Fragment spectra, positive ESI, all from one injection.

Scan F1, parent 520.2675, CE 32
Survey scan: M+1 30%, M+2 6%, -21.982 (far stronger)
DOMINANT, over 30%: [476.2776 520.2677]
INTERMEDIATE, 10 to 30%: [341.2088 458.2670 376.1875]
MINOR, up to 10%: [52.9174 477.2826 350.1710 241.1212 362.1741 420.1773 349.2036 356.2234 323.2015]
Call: Likely formula C29H39NO6 ([M+Na]+, ion C29H39NNaO6+). Confidence 0.82. Retention 10.8 min.
Assigned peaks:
- 520.2677 = precursor
- 476.2776 = C28H39NNaO4+ loss of CO2
- 458.2670 = C28H37NNaO3+ loss of CH2O3
- 376.1875 = C22H27NNaO3+
- 341.2088 = C20H30NaO3+

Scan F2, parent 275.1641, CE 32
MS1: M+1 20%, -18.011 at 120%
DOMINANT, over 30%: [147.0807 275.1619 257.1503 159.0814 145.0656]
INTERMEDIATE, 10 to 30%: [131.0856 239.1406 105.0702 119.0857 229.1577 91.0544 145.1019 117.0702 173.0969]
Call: Neutral losses: CH2O2 to 229.1577. Fragments with one fitting formula: 145.1019 C11H13+, 131.0856 C10H11+, 119.0857 C9H11+, 117.0702 C9H9+, 105.0702 C8H9+, 91.0544 C7H7+. Retention 10.8 min.

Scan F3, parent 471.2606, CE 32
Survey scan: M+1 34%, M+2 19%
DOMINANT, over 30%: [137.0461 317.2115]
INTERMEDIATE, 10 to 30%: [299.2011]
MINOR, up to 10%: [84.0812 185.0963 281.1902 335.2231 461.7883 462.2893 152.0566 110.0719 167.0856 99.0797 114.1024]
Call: Ion formula probably C25H35N4O5+. Another ion of the same compound would help confirm this. Confidence 0.74. Retention 10.8 min.
Assigned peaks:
- 317.2115 = C20H29O3+
- 299.2011 = C20H27O2+
- 281.1902 = C20H25O+
- 185.0963 = C13H13O+
- 167.0856 = C13H11+
- 137.0461 = C5H5N4O+
- 110.0719 = C5H8N3+
- 84.0812 = C5H10N+

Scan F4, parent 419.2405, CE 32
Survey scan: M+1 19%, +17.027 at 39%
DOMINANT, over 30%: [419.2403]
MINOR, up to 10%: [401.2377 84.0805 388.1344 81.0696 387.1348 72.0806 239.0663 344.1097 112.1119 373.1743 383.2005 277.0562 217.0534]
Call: Fragments with one fitting formula: 112.1119 C7H14N+, 84.0805 C5H10N+, 81.0696 C6H9+, 72.0806 C4H10N+. Retention 10.8 min.

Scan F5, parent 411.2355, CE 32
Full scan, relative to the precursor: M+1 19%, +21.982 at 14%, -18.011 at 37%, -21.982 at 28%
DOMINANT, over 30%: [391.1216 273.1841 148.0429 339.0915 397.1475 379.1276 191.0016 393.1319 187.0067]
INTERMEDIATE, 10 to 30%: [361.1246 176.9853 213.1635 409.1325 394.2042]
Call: Ion formula probably C20H36NaO7+. Another ion of the same compound would help confirm this. Some main peaks are unassigned, so the spectrum may be mixed. Retention 10.8 min.

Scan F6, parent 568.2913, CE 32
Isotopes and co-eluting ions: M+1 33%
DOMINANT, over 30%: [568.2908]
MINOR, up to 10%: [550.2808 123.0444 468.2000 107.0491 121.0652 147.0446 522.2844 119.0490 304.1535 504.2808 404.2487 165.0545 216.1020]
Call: Ion formula probably C32H42NO8+. Confidence 0.68. Retention 10.8 min.
Assigned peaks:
- 568.2908 = precursor
- 550.2808 = C32H40NO7+ loss of H2O
- 522.2844 = C31H40NO6+ loss of CH2O2
- 216.1020 = C13H14NO2+
- 165.0545 = C9H9O3+
- 147.0446 = C9H7O2+
- 123.0444 = C7H7O2+
- 121.0652 = C8H9O+
- 119.0490 = C8H7O+
- 107.0491 = C7H7O+
Chance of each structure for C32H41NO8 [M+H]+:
- 0.15 CC12CCC3C(CCC4(O)CC(O)CCC34C=NC(Cc3ccc(O)cc3)C(=O)O)C1(O)CCC2C1=CC(=O)OC1 (in silico)
- 0.85 not listed

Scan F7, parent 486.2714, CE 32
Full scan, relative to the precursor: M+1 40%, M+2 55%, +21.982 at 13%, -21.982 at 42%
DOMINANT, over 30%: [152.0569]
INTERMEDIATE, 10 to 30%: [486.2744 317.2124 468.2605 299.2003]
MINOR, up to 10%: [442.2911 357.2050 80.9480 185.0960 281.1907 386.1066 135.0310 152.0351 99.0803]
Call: Ion formula probably C25H36N5O5+. Confidence 0.66. Retention 10.8 min.
Assigned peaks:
- 486.2744 = precursor
- 468.2605 = C25H34N5O4+ loss of H2O
- 317.2124 = C20H29O3+
- 299.2003 = C20H27O2+
- 152.0569 = C5H6N5O+

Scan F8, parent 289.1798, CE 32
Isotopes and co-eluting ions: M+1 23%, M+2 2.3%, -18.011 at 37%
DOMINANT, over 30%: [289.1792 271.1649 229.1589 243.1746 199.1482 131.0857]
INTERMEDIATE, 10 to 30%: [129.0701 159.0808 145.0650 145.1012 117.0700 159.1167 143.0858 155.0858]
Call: The ion is C18H25O3+. Confidence 0.99. Retention 10.8 min.
Assigned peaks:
- 289.1792 = precursor
- 243.1746 = C17H23O+ loss of CH2O2
- 229.1589 = C16H21O+ loss of C2H4O2
- 199.1482 = C15H19+ loss of C3H6O3
- 159.1167 = C12H15+
- 159.0808 = C11H11O+
- 155.0858 = C12H11+
- 145.1012 = C11H13+
- 145.0650 = C10H9O+
- 143.0858 = C11H11+
- 131.0857 = C10H11+
- 129.0701 = C10H9+
- 117.0700 = C9H9+

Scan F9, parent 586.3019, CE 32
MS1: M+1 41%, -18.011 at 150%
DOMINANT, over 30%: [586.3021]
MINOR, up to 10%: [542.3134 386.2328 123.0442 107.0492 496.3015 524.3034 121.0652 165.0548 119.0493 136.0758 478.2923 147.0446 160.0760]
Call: Ion formula probably C32H44NO9+. Confidence 0.61. Retention 10.8 min.
Assigned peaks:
- 586.3021 = precursor
- 542.3134 = C31H44NO7+ loss of CO2
- 386.2328 = C23H32NO4+
- 165.0548 = C9H9O3+
- 160.0760 = C10H10NO+
- 147.0446 = C9H7O2+
- 136.0758 = C8H10NO+
- 123.0442 = C7H7O2+
- 121.0652 = C8H9O+
- 119.0493 = C8H7O+
- 107.0492 = C7H7O+

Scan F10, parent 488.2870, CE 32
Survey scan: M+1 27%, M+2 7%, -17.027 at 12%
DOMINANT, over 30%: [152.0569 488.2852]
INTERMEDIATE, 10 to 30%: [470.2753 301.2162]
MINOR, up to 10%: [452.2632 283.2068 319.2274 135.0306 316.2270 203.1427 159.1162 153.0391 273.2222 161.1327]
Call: Likely formula C25H37N5O5 ([M+H]+, ion C25H38N5O5+). Confidence 0.77. Retention 10.8 min.
Assigned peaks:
- 488.2852 = precursor
- 470.2753 = C25H36N5O4+ loss of H2O
- 301.2162 = C20H29O2+
- 152.0569 = C5H6N5O+
Chance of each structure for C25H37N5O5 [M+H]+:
- 0.21 CCCCCC(O)C=CC1C(O)CC(=O)C1CCCCCCC(=O)Nc1nc2[nH]cnc2c(=O)[nH]1 (in silico)
- 0.79 not listed

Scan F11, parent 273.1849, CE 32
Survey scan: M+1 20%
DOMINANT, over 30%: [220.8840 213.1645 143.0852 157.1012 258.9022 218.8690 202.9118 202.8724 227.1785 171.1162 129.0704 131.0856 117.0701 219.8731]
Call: Neutral losses: CH2O2 to 227.1785, C2H4O2 to 213.1645. Fragments with one fitting formula: 157.1012 C12H13+, 143.0852 C11H11+, 131.0856 C10H11+, 129.0704 C10H9+, 117.0701 C9H9+. Retention 10.8 min.

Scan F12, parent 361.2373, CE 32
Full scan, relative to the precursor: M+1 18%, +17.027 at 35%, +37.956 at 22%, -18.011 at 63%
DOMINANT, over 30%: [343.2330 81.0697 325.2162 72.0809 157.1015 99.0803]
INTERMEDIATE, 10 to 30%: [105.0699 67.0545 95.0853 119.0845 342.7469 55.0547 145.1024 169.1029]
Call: The ion is C22H33O4+. Confidence 0.95. Retention 10.8 min.
Assigned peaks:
- 325.2162 = C22H29O2+ loss of 2 H2O
- 157.1015 = C12H13+
- 105.0699 = C8H9+
- 99.0803 = C6H11O+
- 95.0853 = C7H11+
- 81.0697 = C6H9+
- 67.0545 = C5H7+
- 55.0547 = C4H7+

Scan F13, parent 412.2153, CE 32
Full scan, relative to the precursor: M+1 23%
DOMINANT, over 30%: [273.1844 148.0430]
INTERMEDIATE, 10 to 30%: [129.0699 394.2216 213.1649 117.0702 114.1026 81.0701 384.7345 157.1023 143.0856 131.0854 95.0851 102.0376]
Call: Likely formula C21H33NO5S ([M+H]+, ion C21H34NO5S+). This scan alone may not settle the call. Confidence 0.77. Retention 10.8 min.
Assigned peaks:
- 273.1844 = C18H25O2+
- 213.1649 = C16H21+
- 157.1023 = C12H13+
- 148.0430 = C5H10NO2S+
- 143.0856 = C11H11+
- 131.0854 = C10H11+
- 129.0699 = C10H9+
- 117.0702 = C9H9+
- 102.0376 = C4H8NS+
- 95.0851 = C7H11+
- 81.0701 = C6H9+

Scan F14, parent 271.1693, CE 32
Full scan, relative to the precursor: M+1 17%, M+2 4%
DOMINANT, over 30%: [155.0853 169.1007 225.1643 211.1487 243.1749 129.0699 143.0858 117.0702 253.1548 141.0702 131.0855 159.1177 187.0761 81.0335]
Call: Neutral losses: CO to 243.1749, CH2O2 to 225.1643, C2H4O2 to 211.1487. Fragments with one fitting formula: 155.0853 C12H11+, 143.0858 C11H11+, 141.0702 C11H9+, 131.0855 C10H11+, 129.0699 C10H9+, 117.0702 C9H9+, 81.0335 C5H5O+. Retention 10.9 min.

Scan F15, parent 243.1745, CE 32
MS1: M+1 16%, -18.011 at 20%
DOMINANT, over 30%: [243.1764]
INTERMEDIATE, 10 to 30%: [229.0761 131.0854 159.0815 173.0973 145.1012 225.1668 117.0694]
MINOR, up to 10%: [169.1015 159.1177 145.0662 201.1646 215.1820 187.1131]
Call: Neutral losses: C2H2O to 201.1646, C4H8 to 187.1131. Fragments with one fitting formula: 169.1015 C13H13+, 145.1012 C11H13+, 131.0854 C10H11+. Retention 10.9 min.

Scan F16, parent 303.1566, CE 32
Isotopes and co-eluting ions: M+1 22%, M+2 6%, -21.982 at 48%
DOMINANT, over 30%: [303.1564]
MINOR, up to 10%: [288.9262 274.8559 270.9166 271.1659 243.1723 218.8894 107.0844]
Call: The ion is C16H24NaO4+. Another ion of the same compound would help confirm this. Retention 10.9 min.

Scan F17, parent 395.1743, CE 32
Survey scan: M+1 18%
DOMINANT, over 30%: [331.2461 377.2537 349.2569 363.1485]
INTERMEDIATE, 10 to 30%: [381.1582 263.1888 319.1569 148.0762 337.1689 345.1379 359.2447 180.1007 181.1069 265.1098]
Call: Neutral losses: CH4O to 363.1485. Retention 10.9 min.

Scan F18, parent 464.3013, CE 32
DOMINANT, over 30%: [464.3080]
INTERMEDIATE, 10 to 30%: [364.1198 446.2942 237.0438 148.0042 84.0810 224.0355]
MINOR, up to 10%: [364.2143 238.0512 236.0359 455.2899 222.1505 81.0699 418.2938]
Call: Fragments with one fitting formula: 84.0810 C5H10N+, 81.0699 C6H9+. The spectrum may be mixed. Retention 10.9 min.

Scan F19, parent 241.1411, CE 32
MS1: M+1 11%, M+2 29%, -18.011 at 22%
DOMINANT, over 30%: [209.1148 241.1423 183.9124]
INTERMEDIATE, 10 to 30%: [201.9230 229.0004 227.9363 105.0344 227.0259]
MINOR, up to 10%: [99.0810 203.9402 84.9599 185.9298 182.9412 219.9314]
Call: Ion formula probably C11H22NaO4+. This scan alone may not settle the call. Retention 10.9 min.

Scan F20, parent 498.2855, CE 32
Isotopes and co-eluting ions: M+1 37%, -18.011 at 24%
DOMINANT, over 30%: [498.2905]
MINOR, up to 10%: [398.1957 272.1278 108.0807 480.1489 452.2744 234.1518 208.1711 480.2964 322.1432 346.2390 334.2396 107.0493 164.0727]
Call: Fragments with one fitting formula: 108.0807 C7H10N+, 107.0493 C7H7O+. Retention 10.9 min.

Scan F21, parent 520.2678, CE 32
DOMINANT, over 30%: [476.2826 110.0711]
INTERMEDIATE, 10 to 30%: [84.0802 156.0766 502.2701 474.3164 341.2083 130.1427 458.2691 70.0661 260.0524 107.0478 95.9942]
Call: The ion is C29H39NNaO6+. This scan alone may not settle the call. Retention 10.9 min.

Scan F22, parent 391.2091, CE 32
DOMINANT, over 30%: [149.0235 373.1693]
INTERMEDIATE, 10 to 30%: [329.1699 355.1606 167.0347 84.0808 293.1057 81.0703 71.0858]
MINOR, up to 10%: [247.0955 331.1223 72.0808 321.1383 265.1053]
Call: Fragments with one fitting formula: 84.0808 C5H10N+, 81.0703 C6H9+, 72.0808 C4H10N+, 71.0858 C5H11+. The spectrum may be mixed. Retention 10.9 min.

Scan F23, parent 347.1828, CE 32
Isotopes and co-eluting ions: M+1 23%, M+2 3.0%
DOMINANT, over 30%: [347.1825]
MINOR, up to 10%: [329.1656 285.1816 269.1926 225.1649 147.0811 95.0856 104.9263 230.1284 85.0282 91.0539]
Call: Ion formula probably C18H28NaO5+. This scan alone may not settle the call. Retention 10.9 min.

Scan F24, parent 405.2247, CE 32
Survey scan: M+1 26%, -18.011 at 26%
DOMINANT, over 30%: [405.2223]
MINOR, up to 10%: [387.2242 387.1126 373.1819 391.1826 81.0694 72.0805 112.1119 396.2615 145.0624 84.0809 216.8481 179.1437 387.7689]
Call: Fragments with one fitting formula: 112.1119 C7H14N+, 84.0809 C5H10N+, 81.0694 C6H9+, 72.0805 C4H10N+. Retention 10.9 min.

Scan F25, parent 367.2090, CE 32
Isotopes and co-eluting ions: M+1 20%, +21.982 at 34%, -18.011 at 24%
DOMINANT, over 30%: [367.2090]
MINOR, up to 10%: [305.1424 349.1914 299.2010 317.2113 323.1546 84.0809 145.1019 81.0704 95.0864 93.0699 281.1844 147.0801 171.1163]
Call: Fragments with one fitting formula: 93.0699 C7H9+, 84.0809 C5H10N+, 81.0704 C6H9+. Retention 10.9 min.

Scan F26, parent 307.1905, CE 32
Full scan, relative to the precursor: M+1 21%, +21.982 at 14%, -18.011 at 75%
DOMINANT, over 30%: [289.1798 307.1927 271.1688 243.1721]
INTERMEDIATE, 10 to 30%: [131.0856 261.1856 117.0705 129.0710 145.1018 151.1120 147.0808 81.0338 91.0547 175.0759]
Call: Neutral losses: H2O to 289.1798, 2 H2O to 271.1688, CH2O2 to 261.1856. Fragments with one fitting formula: 151.1120 C10H15O+, 145.1018 C11H13+, 131.0856 C10H11+, 117.0705 C9H9+, 91.0547 C7H7+, 81.0338 C5H5O+. Retention 10.9 min.

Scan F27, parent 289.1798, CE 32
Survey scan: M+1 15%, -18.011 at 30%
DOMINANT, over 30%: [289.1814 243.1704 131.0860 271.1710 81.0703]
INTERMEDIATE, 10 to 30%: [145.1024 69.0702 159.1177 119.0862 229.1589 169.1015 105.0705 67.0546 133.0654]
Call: The ion is C18H25O3+. Confidence 0.96. Retention 10.9 min.
Assigned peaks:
- 289.1814 = precursor
- 229.1589 = C16H21O+ loss of C2H4O2
- 169.1015 = C13H13+
- 159.1177 = C12H15+
- 133.0654 = C9H9O+
- 131.0860 = C10H11+
- 119.0862 = C9H11+
- 105.0705 = C8H9+
- 81.0703 = C6H9+
- 69.0702 = C5H9+
- 67.0546 = C5H7+

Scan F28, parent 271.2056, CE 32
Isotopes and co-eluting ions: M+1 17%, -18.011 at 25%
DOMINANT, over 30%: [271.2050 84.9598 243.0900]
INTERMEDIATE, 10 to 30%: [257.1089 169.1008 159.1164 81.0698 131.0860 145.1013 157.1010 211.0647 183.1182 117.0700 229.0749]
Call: The ion is C19H27O+. This scan alone may not settle the call. Retention 10.9 min.

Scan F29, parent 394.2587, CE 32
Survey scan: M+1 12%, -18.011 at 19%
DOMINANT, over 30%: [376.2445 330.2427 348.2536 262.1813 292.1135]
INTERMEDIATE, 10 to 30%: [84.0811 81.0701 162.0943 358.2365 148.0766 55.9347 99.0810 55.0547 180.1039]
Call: Neutral losses: CH2O2 to 348.2536, CH2O2 + H2O to 330.2427. Fragments with one fitting formula: 99.0810 C6H11O+, 84.0811 C5H10N+, 81.0701 C6H9+, 55.0547 C4H7+. Retention 10.9 min.

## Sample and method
Species: Homo sapiens
MS platform: Thermo Q Exactive HF-X Orbitrap
Study design: Pilot study testing the feasibility of untargeted metabolomics on human seminal plasma from a cohort on environmental effects on sperm and development. Samples are grouped by semen quality and live birth outcome, alongside NIST plasma reference material and pooled QC samples.
Preparation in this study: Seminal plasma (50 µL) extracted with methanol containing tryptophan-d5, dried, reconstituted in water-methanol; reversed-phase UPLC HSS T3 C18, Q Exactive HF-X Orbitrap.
Birth outcome: Live birth
Clinical group: low semen quality
Material: seminal plasma
Data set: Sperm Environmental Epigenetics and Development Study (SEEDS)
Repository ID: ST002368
